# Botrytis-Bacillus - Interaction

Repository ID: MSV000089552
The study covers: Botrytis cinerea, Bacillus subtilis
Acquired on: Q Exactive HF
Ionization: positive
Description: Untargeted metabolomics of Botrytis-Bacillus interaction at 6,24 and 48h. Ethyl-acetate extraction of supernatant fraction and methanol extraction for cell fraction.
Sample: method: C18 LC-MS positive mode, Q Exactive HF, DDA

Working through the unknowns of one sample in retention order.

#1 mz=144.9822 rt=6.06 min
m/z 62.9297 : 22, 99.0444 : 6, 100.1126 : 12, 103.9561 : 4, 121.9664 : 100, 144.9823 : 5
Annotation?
Reads as inorganic or metal-containing ion.

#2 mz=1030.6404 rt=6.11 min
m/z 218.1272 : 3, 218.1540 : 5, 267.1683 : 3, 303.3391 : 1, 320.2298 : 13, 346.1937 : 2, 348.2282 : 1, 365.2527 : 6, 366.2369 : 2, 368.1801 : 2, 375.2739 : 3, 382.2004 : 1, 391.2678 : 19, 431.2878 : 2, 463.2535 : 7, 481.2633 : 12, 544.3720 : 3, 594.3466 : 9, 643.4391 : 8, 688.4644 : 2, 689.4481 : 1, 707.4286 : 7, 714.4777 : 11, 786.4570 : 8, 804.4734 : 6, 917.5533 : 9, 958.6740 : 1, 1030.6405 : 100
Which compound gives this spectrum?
Ion C51H89N7NaO13+, likely [M+Na]+ of C51H89N7O13; structure open.
Chance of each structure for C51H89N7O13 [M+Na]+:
  0.17 Surfactin A, CC(C)CCCCCCCC1CC(=O)NC(CCC(=O)O)C(=O)NC(CC(C)C)C(=O)NC(CC(C)C)C(=O)NC(C(C)C)C(=O)NC(CC(=O)O)C(=O)NC(CC(C)C)C(=O)NC(CC(C)C)C(=O)O1
  0.08 CCC(C)C1NC(=O)C(CC(C)C)NC(=O)C(CC(=O)O)NC(=O)C(C(C)C)NC(=O)C(CC(C)C)NC(=O)C(CC(C)C)NC(=O)C(CCC(=O)O)NC(=O)CC(CCCCCCCC(C)C)OC1=O
  0.08 CCC(C)CCCCCCC1CC(=O)NC(CCC(=O)O)C(=O)NC(CC(C)C)C(=O)NC(CC(C)C)C(=O)NC(C(C)C)C(=O)NC(CC(=O)O)C(=O)NC(CC(C)C)C(=O)NC(CC(C)C)C(=O)O1
  0.06 CCC(C)CCCCCCC1CC(=O)NC(CCC(=O)O)C(=O)NC(CC(C)C)C(=O)NC(CC(C)C)C(=O)NC(C(C)C)C(=O)NC(CC(=O)O)C(=O)NC(CC(C)C)C(=O)NC(C(C)CC)C(=O)O1
  0.03 Gageostatin C, CCC(C)CC(C)CCCC=CC(=O)NC(CCC(=O)O)C(=O)NC(CC(C)C)C(=O)NC(CC(C)C)C(=O)NC(C(=O)NC(CC(=O)O)C(=O)NC(CC(C)C)C(=O)NC(CC(C)C)C(=O)O)C(C)C
  0.58 none of these
Assigned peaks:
  1030.6405: precursor
  368.1801: C15H27N3NaO6+
  366.2369: C17H33N3NaO4+
  365.2527: C17H34N4NaO3+
  348.2282: C19H30N3O3+
  346.1937: C10H28N5O8+
  320.2298: C13H30N5O4+
  267.1683: C12H24N2NaO3+
  218.1540: C14H20NO+
  218.1272: C10H17N3NaO+

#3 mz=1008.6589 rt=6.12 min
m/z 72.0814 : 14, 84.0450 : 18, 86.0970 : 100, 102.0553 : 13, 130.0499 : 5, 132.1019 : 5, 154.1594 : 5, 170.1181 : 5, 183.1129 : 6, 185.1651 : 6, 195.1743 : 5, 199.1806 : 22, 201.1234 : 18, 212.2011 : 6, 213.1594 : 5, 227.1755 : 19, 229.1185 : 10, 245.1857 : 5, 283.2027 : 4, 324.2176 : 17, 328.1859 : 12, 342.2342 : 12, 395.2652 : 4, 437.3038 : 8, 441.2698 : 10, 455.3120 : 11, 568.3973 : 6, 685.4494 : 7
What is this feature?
Ion C51H90N7O13+, likely [M+H]+ of C51H89N7O13; structure open.
Chance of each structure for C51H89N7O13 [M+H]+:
  0.30 Surfactin A, CC(C)CCCCCCCC1CC(=O)NC(CCC(=O)O)C(=O)NC(CC(C)C)C(=O)NC(CC(C)C)C(=O)NC(C(C)C)C(=O)NC(CC(=O)O)C(=O)NC(CC(C)C)C(=O)NC(CC(C)C)C(=O)O1
  0.16 CCC(C)CCCCCCC1CC(=O)NC(CCC(=O)O)C(=O)NC(CC(C)C)C(=O)NC(CC(C)C)C(=O)NC(C(C)C)C(=O)NC(CC(=O)O)C(=O)NC(CC(C)C)C(=O)NC(C(C)CC)C(=O)O1
  0.16 CCC(C)CCCCCCC1CC(=O)NC(CCC(=O)O)C(=O)NC(CC(C)C)C(=O)NC(CC(C)C)C(=O)NC(C(C)C)C(=O)NC(CC(=O)O)C(=O)NC(CC(C)C)C(=O)NC(CC(C)C)C(=O)O1
  0.13 CCC(C)C1NC(=O)C(CC(C)C)NC(=O)C(CC(=O)O)NC(=O)C(C(C)C)NC(=O)C(CC(C)C)NC(=O)C(CC(C)C)NC(=O)C(CCC(=O)O)NC(=O)CC(CCCCCCCC(C)C)OC1=O
  0.25 none of these
Assigned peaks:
  455.3120: C24H43N2O6+
  441.2698: C20H41O10+
  437.3038: C25H37N6O+
  342.2342: C26H30+•
  328.1859: C13H24N6O4+•
  324.2176: C18H30NO4+
  245.1857: C12H25N2O3+
  229.1185: C10H17N2O4+
  227.1755: C12H23N2O2+
  213.1594: C11H21N2O2+
  212.2011: C13H26NO+
  201.1234: C9H17N2O3+
  199.1806: C11H23N2O+
  195.1743: C13H23O+
  185.1651: C10H21N2O+
  183.1129: C9H15N2O2+
  170.1181: C9H16NO2+
  154.1594: C10H20N+
  132.1019: C6H14NO2+
  130.0499: C5H8NO3+
  102.0553: C4H8NO2+
  86.0970: C5H12N+
  84.0450: C4H6NO+
  72.0814: C4H10N+

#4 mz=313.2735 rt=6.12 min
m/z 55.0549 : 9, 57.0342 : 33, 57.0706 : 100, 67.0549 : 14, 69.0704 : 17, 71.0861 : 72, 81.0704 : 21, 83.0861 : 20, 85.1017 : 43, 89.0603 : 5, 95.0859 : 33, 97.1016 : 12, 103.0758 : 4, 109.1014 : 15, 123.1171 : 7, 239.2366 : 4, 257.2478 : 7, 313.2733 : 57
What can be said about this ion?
Probably MG 16:0, C19H38O4, as [M+H-H2O]+.
Assigned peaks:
  313.2733: precursor
  257.2478: C16H33O2+
  123.1171: C9H15+
  109.1014: C8H13+
  103.0758: C5H11O2+
  97.1016: C7H13+
  95.0859: C7H11+
  85.1017: C6H13+
  83.0861: C6H11+
  81.0704: C6H9+
  71.0861: C5H11+
  69.0704: C5H9+
  67.0549: C5H7+
  57.0706: C4H9+
  57.0342: C3H5O+
  55.0549: C4H7+

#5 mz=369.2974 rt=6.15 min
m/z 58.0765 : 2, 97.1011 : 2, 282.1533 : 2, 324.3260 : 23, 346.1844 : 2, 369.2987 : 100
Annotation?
Ion formula C20H42NaO4+; adduct and structure open. Another ion of the same compound would help confirm this.

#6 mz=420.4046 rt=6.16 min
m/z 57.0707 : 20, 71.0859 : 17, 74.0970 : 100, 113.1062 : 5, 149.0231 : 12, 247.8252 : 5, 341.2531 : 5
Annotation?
Small ions: 74.0970 C4H12N+, 71.0859 C5H11+. Formula: undetermined. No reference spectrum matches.

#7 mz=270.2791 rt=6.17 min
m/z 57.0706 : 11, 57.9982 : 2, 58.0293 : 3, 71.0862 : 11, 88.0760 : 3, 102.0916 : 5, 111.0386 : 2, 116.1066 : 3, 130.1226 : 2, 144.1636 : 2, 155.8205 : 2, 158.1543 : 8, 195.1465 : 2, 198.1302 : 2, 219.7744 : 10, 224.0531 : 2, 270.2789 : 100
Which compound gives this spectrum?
Ion C17H36NO+, likely [M+H]+ of C17H35NO; structure open.
Chance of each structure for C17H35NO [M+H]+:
  0.05 Heptadecanamide, CCCCCCCCCCCCCCCCC(N)=O
  0.05 N-Methyl hexadecanamide, CCCCCCCCCCCCCCCC(=O)NC
  0.90 none of these
Assigned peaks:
  270.2789: precursor
  158.1543: C9H20NO+
  130.1226: C7H16NO+
  116.1066: C6H14NO+
  102.0916: C5H12NO+
  88.0760: C4H10NO+
  71.0862: C5H11+
  58.0293: C2H4NO+
  57.0706: C4H9+

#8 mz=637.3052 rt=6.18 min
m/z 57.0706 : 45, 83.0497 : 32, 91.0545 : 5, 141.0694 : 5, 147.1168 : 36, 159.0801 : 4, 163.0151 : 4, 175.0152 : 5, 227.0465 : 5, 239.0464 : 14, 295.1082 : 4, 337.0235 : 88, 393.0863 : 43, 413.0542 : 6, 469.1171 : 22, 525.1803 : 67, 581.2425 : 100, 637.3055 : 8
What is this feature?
Ion formula probably C33H51O8P2+.
Chance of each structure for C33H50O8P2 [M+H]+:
  0.49 CC(C)(C)c1ccc(OP2(=O)OCC3(CO2)COP(=O)(Oc2ccc(C(C)(C)C)cc2C(C)(C)C)OC3)c(C(C)(C)C)c1
  0.51 none of these
Assigned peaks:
  637.3055: precursor
  581.2425: C29H43O8P2+
  525.1803: C25H35O8P2+
  393.0863: C15H23O8P2+
  337.0235: C11H15O8P2+
  239.0464: C11H12O4P+
  227.0465: C10H12O4P+
  175.0152: C6H8O4P+
  163.0151: C5H8O4P+
  159.0801: C11H11O+
  147.1168: C11H15+
  141.0694: C11H9+
  91.0545: C7H7+
  83.0497: C5H7O+
  57.0706: C4H9+

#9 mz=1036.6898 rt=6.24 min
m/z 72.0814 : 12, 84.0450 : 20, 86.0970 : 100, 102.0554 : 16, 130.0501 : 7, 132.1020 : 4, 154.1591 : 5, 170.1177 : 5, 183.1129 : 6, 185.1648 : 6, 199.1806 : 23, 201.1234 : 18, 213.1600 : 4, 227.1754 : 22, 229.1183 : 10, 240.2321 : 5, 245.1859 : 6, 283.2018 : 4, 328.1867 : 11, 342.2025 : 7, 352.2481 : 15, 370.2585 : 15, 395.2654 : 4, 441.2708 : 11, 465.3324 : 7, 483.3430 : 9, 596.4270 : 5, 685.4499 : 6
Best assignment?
Ion C53H94N7O13+, likely [M+H]+ of C53H93N7O13; structure open.
Chance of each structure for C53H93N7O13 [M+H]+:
  0.30 Surfactin C, CC(C)CCCCCCCCCC1CC(O)=NC(CCC(=O)O)C(O)=NC(CC(C)C)C(O)=NC(CC(C)C)C(O)=NC(C(C)C)C(O)=NC(CC(=O)O)C(O)=NC(CC(C)C)C(O)=NC(CC(C)C)C(=O)O1
  0.15 CCCCCCCCCCCCC1CC(=O)NC(CCC(=O)O)C(=O)NC(CC(C)C)C(=O)NC(CC(C)C)C(=O)NC(C(C)C)C(=O)NC(CC(=O)O)C(=O)NC(CC(C)C)C(=O)NC(CC(C)C)C(=O)O1
  0.07 CC(C)CCCCCCCCCCC1OC(=O)C(CC(C)C)NC(=O)C(CC(C)C)NC(=O)C(CC(=O)O)NC(=O)C(C(C)C)NC(=O)C(CC(C)C)NC(=O)C(CC(C)C)NC(=O)C(CCC(=O)O)NC1=O
  0.06 CCC(C)CCCCCCCCC1CC(O)=NC(CCC(=O)O)C(O)=NC(CC(C)C)C(O)=NC(CC(C)C)C(O)=NC(C(C)C)C(O)=NC(CC(=O)O)C(O)=NC(CC(C)C)C(O)=NC(CC(C)C)C(=O)O1
  0.05 CCC(C)CCCCCCCCC1CC(=O)NC(CCC(=O)O)C(=O)NC(CC(C)C)C(=O)NC(CC(C)C)C(=O)NC(C(C)C)C(=O)NC(CC(=O)O)C(=O)NC(CC(C)C)C(=O)NC(C(C)CC)C(=O)O1
  0.37 none of these
Assigned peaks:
  483.3430: C26H47N2O6+
  465.3324: C26H45N2O5+
  370.2585: C18H34N4O4+•
  352.2481: C20H34NO4+
  342.2025: C16H28N3O5+
  328.1867: C15H26N3O5+
  283.2018: C15H27N2O3+
  245.1859: C12H25N2O3+
  240.2321: C15H30NO+
  229.1183: C10H17N2O4+
  227.1754: C12H23N2O2+
  213.1600: C11H21N2O2+
  201.1234: C9H17N2O3+
  199.1806: C11H23N2O+
  185.1648: C10H21N2O+
  183.1129: C9H15N2O2+
  170.1177: C9H16NO2+
  154.1591: C10H20N+
  132.1020: C6H14NO2+
  130.0501: C5H8NO3+
  102.0554: C4H8NO2+
  86.0970: C5H12N+
  84.0450: C4H6NO+
  72.0814: C4H10N+

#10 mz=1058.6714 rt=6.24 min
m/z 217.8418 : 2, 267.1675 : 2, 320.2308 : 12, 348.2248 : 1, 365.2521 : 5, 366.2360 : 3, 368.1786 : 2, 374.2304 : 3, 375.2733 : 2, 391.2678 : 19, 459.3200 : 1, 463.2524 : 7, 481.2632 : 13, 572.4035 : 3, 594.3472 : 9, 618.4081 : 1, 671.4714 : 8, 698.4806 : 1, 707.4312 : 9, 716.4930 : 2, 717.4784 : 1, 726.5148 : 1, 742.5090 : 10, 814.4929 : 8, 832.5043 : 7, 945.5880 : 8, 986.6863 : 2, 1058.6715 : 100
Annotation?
Ion C53H93N7NaO13+, likely [M+Na]+ of C53H93N7O13; structure open. Likely class: Peptidomimetics.
Chance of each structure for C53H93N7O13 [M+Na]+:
  0.30 Surfactin C, CC(C)CCCCCCCCCC1CC(O)=NC(CCC(=O)O)C(O)=NC(CC(C)C)C(O)=NC(CC(C)C)C(O)=NC(C(C)C)C(O)=NC(CC(=O)O)C(O)=NC(CC(C)C)C(O)=NC(CC(C)C)C(=O)O1
  0.10 CC(C)CCCCCCCCCCC1OC(=O)C(CC(C)C)NC(=O)C(CC(C)C)NC(=O)C(CC(=O)O)NC(=O)C(C(C)C)NC(=O)C(CC(C)C)NC(=O)C(CC(C)C)NC(=O)C(CCC(=O)O)NC1=O
  0.10 CCCCCCCCCCCCC1CC(=O)NC(CCC(=O)O)C(=O)NC(CC(C)C)C(=O)NC(CC(C)C)C(=O)NC(C(C)C)C(=O)NC(CC(=O)O)C(=O)NC(CC(C)C)C(=O)NC(CC(C)C)C(=O)O1
  0.06 CCC(C)CCCCCCCCC1CC(O)=NC(CCC(=O)O)C(O)=NC(CC(C)C)C(O)=NC(CC(C)C)C(O)=NC(C(C)C)C(O)=NC(CC(=O)O)C(O)=NC(CC(C)C)C(O)=NC(CC(C)C)C(=O)O1
  0.06 CCC(C)CCCCCCCCC1CC(=O)NC(CCC(=O)O)C(=O)NC(CC(C)C)C(=O)NC(CC(C)C)C(=O)NC(C(C)C)C(=O)NC(CC(=O)O)C(=O)NC(CC(C)C)C(=O)NC(C(C)CC)C(=O)O1
  0.38 none of these
Assigned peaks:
  1058.6715: precursor
  945.5880: C47H82N6NaO12+
  368.1786: C12H26N5O8+
  366.2360: C14H32N5O6+
  348.2248: C14H30N5O5+

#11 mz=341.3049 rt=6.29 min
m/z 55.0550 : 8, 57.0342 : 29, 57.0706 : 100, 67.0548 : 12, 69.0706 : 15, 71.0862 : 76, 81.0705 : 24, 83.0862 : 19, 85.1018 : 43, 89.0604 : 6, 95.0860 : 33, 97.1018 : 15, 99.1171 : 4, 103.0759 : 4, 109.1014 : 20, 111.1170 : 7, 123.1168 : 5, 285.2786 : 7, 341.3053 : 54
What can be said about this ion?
Probably MG 18:0, C21H42O4, as [M+H-H2O]+.
Assigned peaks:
  341.3053: precursor
  285.2786: C18H37O2+
  123.1168: C9H15+
  111.1170: C8H15+
  109.1014: C8H13+
  97.1018: C7H13+
  95.0860: C7H11+
  85.1018: C6H13+
  83.0862: C6H11+
  81.0705: C6H9+
  71.0862: C5H11+
  69.0706: C5H9+
  67.0548: C5H7+
  57.0706: C4H9+
  57.0342: C3H5O+
  55.0550: C4H7+

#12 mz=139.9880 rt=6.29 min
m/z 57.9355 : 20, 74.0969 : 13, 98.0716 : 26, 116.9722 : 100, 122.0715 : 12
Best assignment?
Reads as inorganic or metal-containing ion. This scan alone may not settle the call.

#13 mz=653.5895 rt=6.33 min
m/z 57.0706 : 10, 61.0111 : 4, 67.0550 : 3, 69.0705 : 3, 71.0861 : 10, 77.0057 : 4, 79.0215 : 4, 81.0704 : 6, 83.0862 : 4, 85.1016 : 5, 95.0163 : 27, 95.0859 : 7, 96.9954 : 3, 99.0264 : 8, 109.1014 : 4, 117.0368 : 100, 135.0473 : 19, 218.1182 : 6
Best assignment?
Small ions: 95.0859 C7H11+, 85.1016 C6H13+, 81.0704 C6H9+, 71.0861 C5H11+. Formula candidates: C41H81O3S+ (score 0.29, explains 84%). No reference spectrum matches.

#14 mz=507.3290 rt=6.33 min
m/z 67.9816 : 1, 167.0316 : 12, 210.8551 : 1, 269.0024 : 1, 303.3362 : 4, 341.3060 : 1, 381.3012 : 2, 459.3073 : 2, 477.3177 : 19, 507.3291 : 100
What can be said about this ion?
Ion C27H48NaO7+, likely [M+Na]+ of C27H48O7; structure open.

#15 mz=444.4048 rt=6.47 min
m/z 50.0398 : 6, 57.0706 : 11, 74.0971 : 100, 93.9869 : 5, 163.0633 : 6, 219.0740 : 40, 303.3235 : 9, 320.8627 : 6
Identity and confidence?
Ion formula probably C26H54NO4+.
Chance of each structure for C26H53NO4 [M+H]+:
  0.07 (1-hydroxy-3-octadecoxypropan-2-yl) N-butylcarbamate, CCCCCCCCCCCCCCCCCCOCC(CO)OC(=O)NCCCC
  0.93 none of these
Assigned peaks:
  74.0971: C4H12N+
  57.0706: C4H9+

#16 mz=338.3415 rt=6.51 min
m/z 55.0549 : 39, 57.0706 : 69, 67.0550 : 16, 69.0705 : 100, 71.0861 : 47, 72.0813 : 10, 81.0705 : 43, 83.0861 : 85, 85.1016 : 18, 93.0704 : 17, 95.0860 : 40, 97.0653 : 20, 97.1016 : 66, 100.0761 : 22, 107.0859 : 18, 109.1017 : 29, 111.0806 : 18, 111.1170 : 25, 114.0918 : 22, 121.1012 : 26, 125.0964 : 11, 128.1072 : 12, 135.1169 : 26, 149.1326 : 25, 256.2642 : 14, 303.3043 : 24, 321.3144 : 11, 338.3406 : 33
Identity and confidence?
A weak lead: FA 22:1 amide, C22H43NO, [M+H]+.
Assigned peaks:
  338.3406: precursor
  303.3043: C22H39+
  256.2642: C16H34NO+
  149.1326: C11H17+
  135.1169: C10H15+
  128.1072: C7H14NO+
  125.0964: C8H13O+
  121.1012: C9H13+
  114.0918: C6H12NO+
  111.1170: C8H15+
  111.0806: C7H11O+
  109.1017: C8H13+
  107.0859: C8H11+
  100.0761: C5H10NO+
  97.1016: C7H13+
  97.0653: C6H9O+
  95.0860: C7H11+
  93.0704: C7H9+
  85.1016: C6H13+
  83.0861: C6H11+
  81.0705: C6H9+
  72.0813: C4H10N+
  71.0861: C5H11+
  69.0705: C5H9+
  67.0550: C5H7+
  57.0706: C4H9+
  55.0549: C4H7+

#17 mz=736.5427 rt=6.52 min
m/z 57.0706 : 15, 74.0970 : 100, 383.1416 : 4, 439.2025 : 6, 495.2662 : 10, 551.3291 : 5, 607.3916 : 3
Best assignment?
Ion formula probably C51H71NNaO+. This scan alone may not settle the call.
Assigned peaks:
  551.3291: C39H44NaO+
  495.2662: C35H36NaO+
  383.1416: C27H20NaO+
  74.0970: C4H12N+
  57.0706: C4H9+

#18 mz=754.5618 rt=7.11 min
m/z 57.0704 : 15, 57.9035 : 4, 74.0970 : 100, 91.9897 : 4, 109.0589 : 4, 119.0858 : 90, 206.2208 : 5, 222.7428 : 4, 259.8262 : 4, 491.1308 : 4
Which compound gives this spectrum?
Formula candidates: C46H76NO7+ (score 0.68, explains 67%). The first would be C46H75NO7 as [M+H]+. Under C46H76NO7+: assigned ions: 119.0858 C9H11+, 74.0970 C4H12N+, 57.0704 C4H9+. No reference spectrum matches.

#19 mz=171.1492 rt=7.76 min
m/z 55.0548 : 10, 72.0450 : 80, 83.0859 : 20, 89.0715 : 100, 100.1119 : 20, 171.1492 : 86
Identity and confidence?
Ion C9H19N2O+, likely [M+H]+ of C9H18N2O; structure open.
Chance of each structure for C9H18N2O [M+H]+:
  0.28 3-Cyclohexyl-1,1-dimethylurea, CN(C)C(=O)NC1CCCCC1
  0.72 none of these
Assigned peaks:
  171.1492: precursor
  100.1119: C6H14N+
  89.0715: C3H9N2O+
  83.0859: C6H11+
  72.0450: C3H6NO+
  55.0548: C4H7+
